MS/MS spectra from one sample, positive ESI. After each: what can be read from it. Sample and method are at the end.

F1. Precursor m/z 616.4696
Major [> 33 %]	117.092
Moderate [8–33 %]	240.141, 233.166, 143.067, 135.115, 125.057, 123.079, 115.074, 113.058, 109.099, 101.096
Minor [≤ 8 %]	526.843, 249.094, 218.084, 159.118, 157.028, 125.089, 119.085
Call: Fragments with one fitting formula: 117.092 C6H13O2+, 101.096 C6H13O+. It comes off at 34.1 min.

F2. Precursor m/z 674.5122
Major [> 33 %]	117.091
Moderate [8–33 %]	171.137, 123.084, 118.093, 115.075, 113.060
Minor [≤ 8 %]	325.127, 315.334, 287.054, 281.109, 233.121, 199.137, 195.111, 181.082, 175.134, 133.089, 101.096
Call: Fragments with one fitting formula: 117.091 C6H13O2+, 113.060 C6H9O2+, 101.096 C6H13O+. It comes off at 34.3 min.

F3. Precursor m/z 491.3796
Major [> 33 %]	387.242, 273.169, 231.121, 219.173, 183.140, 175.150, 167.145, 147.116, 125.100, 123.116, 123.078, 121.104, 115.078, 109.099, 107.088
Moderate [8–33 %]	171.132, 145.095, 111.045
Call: Unknown. It comes off at 35.6 min.

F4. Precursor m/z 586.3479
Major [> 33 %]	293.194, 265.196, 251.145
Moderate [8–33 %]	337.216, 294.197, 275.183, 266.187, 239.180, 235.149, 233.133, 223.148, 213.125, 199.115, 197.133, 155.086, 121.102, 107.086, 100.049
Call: Fragments with one fitting formula: 155.086 C12H11+, 107.086 C8H11+. It comes off at 36.0 min.

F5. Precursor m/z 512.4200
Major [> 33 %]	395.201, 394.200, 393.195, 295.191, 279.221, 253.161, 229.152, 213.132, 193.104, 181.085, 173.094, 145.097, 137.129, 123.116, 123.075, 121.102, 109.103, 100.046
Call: Fragments with one fitting formula: 121.102 C9H13+. It comes off at 36.5 min.

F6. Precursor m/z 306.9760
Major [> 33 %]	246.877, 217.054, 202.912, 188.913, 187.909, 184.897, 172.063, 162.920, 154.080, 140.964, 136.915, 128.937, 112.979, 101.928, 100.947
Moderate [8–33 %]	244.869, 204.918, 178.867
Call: Reads as inorganic or metal-containing ion. It comes off at 38.5 min.

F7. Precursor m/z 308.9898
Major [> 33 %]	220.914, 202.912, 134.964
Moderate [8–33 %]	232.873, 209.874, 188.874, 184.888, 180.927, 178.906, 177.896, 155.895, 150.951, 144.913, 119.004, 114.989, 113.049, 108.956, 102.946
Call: Reads as inorganic or metal-containing ion. It comes off at 38.8 min.

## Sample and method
Listed for the study as a whole: Human, Rat, Mouse, Monkey
Mass spectrometer: 6530 QTOF/MS
This injection: time: 4 h; material: liver microsomes
Study: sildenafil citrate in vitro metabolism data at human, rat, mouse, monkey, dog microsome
